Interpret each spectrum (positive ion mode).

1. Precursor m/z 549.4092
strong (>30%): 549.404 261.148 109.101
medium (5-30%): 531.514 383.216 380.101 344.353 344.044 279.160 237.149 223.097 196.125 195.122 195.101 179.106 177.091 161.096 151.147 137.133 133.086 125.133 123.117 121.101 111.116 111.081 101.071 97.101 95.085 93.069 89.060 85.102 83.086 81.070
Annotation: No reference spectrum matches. Formula candidates: C32H57N2O3S+, score 0.43. Fragments with one fitting formula: 151.147 C11H19+, 137.133 C10H17+, 133.086 C6H13O3+, 125.133 C9H17+, 123.117 C9H15+, 121.101 C9H13+, 111.116 C8H15+, 109.101 C8H13+, 101.071 C4H9N2O+, 97.101 C7H13+, 95.085 C7H11+, 89.060 C4H9O2+, 85.102 C6H13+, 83.086 C6H11+, 81.070 C6H9+. Often a marker: 89.060 (polyethylene glycol unit); isomers are possible. Retention time: 7.1 min.

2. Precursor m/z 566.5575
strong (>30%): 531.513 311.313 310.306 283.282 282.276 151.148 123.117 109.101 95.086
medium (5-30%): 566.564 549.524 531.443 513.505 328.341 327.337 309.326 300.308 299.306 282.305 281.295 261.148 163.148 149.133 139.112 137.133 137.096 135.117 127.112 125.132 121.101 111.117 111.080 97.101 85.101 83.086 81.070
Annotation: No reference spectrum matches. Formula: undetermined. Fragments with one fitting formula: 163.148 C12H19+, 151.148 C11H19+, 149.133 C11H17+, 137.133 C10H17+, 135.117 C10H15+, 127.112 C8H15O+, 125.132 C9H17+, 123.117 C9H15+, 121.101 C9H13+, 111.117 C8H15+, 111.080 C7H11O+, 109.101 C8H13+, 97.101 C7H13+, 95.086 C7H11+, 85.101 C6H13+, 83.086 C6H11+, 81.070 C6H9+. Retention time: 7.1 min.

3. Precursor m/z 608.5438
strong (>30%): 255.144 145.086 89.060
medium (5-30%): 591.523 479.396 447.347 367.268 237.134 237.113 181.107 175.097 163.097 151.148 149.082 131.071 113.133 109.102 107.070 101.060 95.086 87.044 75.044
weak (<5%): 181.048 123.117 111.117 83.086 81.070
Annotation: Ion C34H74NO7+, likely [M+NH4]+ of C34H70O7; structure open. Retention time: 7.1 min.
Fragment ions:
  m/z 75.044 C3H7O2+
  m/z 81.070 C6H9+
  m/z 83.086 C6H11+
  m/z 87.044 C4H7O2+
  m/z 95.086 C7H11+
  m/z 101.060 C5H9O2+
  m/z 107.070 C4H11O3+
  m/z 109.102 C8H13+
  m/z 111.117 C8H15+
  m/z 113.133 C8H17+
  m/z 123.117 C9H15+
  m/z 131.071 C6H11O3+
  m/z 145.086 C7H13O3+
  m/z 149.082 C6H13O4+
  m/z 151.148 C11H19+
  m/z 163.097 C7H15O4+
  m/z 175.097 C8H15O4+
  m/z 181.107 C7H17O5+
  m/z 237.134 C10H21O6+
  m/z 255.144 C10H23O7+
  m/z 367.268 C18H39O7+
  m/z 479.396 C26H55O7+
  m/z 591.523 C34H71O7+ (NH3 lost)

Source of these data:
Organism or sample type: Amycolatopsis
MS platform: Q-Exactive
Study design: Non-targeted MS/MS profiling of extracts from Amycolatopsis cell cultures, with blank runs included.
Preparation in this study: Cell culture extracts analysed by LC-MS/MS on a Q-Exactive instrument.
Material: cell culture extract
Method: Q-Exactive LC-MS/MS
Data set: Amycolatopsis Extracts
